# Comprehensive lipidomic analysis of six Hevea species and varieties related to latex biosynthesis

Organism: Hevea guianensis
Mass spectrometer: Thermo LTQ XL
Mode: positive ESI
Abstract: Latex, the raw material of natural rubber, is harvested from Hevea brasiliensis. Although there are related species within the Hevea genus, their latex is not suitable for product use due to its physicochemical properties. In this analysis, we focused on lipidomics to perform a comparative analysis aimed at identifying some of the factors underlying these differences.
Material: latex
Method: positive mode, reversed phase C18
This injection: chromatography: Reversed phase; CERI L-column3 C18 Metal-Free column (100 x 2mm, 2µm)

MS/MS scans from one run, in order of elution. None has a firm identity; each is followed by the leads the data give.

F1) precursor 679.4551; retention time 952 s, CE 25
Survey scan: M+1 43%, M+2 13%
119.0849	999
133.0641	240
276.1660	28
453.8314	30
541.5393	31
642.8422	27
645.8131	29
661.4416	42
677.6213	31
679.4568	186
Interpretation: Ranked ion formulas (unconfirmed): C42H63O7+ (score 0.85, explains 56%). The first would be C42H62O7 as [M+H]+. Under C42H63O7+: main product ions: 661.4416 C42H61O6+, 133.0641 C9H9O+, 119.0849 C9H11+.

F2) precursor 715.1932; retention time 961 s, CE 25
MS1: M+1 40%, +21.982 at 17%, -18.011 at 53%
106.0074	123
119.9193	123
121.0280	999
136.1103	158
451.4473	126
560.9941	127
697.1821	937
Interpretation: Ranked ion formulas (unconfirmed): C46H32FO5S+ (score 0.08, explains 61%).

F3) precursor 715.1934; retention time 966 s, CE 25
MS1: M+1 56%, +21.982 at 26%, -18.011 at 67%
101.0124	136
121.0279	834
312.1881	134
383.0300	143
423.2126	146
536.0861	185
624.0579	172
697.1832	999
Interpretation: Ranked ion formulas (unconfirmed): C28H40KN2O17+ (score 0.26, explains 90%).

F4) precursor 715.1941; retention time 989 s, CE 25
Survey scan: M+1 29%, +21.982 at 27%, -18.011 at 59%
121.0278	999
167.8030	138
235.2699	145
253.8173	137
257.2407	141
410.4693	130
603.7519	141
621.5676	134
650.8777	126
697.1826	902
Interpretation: Ranked ion formulas (unconfirmed): C45H31O9+ (score 0.24, explains 37%). Precursor loses H2O to 697.1826.

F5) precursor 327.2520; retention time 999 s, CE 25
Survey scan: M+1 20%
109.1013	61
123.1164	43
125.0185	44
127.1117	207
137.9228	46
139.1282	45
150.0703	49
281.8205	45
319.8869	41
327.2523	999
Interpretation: Best ion formula, uncertain: C19H35O4+.
Peak formulas, by exact mass: m/z 109.1013 C8H13+; m/z 123.1164 C9H15+; m/z 127.1117 C8H15O+; m/z 327.2523 C19H35O4+ (precursor)

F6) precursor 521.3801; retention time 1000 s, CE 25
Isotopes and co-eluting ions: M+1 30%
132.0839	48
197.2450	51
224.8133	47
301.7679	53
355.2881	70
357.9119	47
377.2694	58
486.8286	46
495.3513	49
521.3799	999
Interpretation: Best ion formula, uncertain: C29H54NaO6+. A better scan would help confirm this.

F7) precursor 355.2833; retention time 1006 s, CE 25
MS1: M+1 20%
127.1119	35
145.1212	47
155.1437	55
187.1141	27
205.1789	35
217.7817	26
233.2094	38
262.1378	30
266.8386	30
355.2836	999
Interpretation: Best ion formula, uncertain: C21H39O4+.

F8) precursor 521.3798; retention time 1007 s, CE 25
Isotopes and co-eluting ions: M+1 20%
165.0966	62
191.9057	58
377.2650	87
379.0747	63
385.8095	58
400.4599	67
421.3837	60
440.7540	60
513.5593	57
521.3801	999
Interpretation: Best ion formula, uncertain: C29H54NaO6+. A better scan would help confirm this.
